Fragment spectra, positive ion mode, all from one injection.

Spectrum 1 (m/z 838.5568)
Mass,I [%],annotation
184.0733,11.2,C5H15NO4P+
820.5496,15.5,C46H79NO9P+
838.5555,100.0,C46H81NO10P+ (precursor)
Assignment: Probably PC 38:6;O2, C46H80NO10P, as [M+H]+. (p = 0.82). RT 3.6 min.

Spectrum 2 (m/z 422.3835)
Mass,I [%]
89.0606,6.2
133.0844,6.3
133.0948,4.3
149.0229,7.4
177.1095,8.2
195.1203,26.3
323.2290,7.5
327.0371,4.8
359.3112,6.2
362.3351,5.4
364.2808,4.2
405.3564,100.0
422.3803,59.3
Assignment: Neutral losses: NH3 to 405.3564. Low-mass fragments fit 89.0606 C4H9O2+. Formula: undetermined. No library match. RT 3.1 min.

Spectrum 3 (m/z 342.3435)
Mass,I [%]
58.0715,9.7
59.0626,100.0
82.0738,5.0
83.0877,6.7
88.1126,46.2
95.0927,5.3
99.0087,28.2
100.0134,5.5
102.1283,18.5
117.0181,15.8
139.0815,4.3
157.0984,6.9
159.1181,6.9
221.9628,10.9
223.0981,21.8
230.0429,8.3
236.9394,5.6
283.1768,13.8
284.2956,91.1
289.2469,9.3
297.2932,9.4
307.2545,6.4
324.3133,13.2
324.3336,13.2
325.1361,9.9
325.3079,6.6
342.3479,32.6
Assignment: Neutral losses: H2O to 324.3336. Low-mass fragments fit 102.1283 C6H16N+, 99.0087 C4H3O3+, 88.1126 C5H14N+. Formula: undetermined. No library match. RT 3.5 min.

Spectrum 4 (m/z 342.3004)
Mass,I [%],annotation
296.2934,100.0,C19H38NO+
324.2284,13.7,
342.3001,44.9,C20H40NO3+ (precursor)
Assignment: Tentatively CCCCCCCCCCCCCCCN1CC(O)CC1C(=O)O or a related isomer (C20H39NO3, [M+H]+). (p = 0.53). RT 3.1 min.
Chance of each structure for C20H39NO3 [M+H]+: CCCCCCCCCCCCCCCN1CC(O)CC1C(=O)O (0.53); 2-acetamidooctadecanoic acid, CCCCCCCCCCCCCCCCC(NC(C)=O)C(=O)O (0.04); other (0.43)

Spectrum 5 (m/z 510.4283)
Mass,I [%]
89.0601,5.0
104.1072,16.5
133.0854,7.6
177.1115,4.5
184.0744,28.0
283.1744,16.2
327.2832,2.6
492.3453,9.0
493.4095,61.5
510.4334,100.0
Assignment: Low-mass fragments fit 104.1072 C5H14NO+, 89.0601 C4H9O2+. Commonly read as 104.1072 (choline), though other structures fit. Formula: undetermined. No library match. RT 2.9 min.

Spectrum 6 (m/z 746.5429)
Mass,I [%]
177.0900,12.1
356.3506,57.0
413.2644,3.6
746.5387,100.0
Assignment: Formula candidates: C40H76NO11+, score 0.16. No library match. RT 3.5 min.

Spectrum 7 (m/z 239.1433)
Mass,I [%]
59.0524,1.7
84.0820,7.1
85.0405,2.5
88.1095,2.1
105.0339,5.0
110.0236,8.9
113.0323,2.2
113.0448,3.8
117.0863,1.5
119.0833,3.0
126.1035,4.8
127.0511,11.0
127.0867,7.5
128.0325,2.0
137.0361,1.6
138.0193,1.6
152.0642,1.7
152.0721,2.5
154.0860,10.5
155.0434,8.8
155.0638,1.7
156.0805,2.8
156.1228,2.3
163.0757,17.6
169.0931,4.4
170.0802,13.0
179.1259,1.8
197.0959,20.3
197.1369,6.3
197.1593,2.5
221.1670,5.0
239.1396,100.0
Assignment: Neutral losses: C3H6 to 197.0959. Formula: undetermined. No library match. RT 3.0 min.

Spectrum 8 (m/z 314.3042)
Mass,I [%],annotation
268.2976,3.9,
286.3106,51.0,C18H40NO+
296.2957,21.1,C19H38NO+
314.3064,100.0,C19H40NO2+ (precursor)
Assignment: Ion C19H40NO2+, likely [M+H]+ of C19H39NO2; structure open. (p = 0.82). RT 2.9 min.

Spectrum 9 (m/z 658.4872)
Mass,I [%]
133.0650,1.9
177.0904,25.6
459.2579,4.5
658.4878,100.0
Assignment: Formula candidates: C36H68NO9+, score 0.45. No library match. RT 3.7 min.

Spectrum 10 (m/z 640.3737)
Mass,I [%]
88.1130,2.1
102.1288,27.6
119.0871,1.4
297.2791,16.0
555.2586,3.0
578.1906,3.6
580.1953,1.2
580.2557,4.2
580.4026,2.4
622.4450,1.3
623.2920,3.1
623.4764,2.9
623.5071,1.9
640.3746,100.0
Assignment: Low-mass fragments fit 102.1288 C6H16N+, 88.1130 C5H14N+. Formula: undetermined. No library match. RT 3.0 min.

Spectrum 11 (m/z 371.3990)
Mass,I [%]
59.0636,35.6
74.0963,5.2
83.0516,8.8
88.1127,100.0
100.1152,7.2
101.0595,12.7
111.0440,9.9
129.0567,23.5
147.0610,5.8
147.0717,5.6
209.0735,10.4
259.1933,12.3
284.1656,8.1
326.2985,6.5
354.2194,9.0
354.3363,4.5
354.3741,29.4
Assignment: Neutral losses: NH3 to 354.3741. Low-mass fragments fit 88.1127 C5H14N+, 74.0963 C4H12N+. Formula: undetermined. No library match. RT 3.7 min.

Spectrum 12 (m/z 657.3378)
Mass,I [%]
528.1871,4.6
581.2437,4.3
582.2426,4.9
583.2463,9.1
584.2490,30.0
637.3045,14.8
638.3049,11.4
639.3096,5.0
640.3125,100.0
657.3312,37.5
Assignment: Neutral losses: NH3 to 640.3125. Formula: undetermined. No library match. RT 2.7 min.

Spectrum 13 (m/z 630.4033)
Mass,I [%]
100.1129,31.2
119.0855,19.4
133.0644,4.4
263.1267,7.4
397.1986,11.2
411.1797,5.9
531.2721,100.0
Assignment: Low-mass fragments fit 119.0855 C9H11+, 100.1129 C6H14N+. Formula: undetermined. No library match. RT 3.0 min.

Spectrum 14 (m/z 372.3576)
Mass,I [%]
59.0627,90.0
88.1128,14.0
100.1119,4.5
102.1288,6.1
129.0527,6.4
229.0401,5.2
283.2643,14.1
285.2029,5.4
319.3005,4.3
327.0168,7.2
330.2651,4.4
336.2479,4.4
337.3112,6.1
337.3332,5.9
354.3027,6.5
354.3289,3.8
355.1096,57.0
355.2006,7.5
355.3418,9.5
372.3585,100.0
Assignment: Low-mass fragments fit 102.1288 C6H16N+, 100.1119 C6H14N+, 88.1128 C5H14N+. Formula: undetermined. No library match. RT 2.9 min.

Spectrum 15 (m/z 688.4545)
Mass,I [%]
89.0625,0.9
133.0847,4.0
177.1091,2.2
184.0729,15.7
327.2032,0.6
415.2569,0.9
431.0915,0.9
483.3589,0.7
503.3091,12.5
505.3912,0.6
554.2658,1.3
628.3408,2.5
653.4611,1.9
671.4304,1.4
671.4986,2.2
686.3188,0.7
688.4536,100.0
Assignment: Ion formula probably C36H67NO9P+. A better scan would help confirm this. RT 2.9 min.

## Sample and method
Sample origin: Rattus norvegicus
Sample metadata: time: 106 week of age; sex: Female; treatment: 8 weeks exercise training; method: RP LC-QTOF; material: plasma; strain: high responder to training (HRT)
Project: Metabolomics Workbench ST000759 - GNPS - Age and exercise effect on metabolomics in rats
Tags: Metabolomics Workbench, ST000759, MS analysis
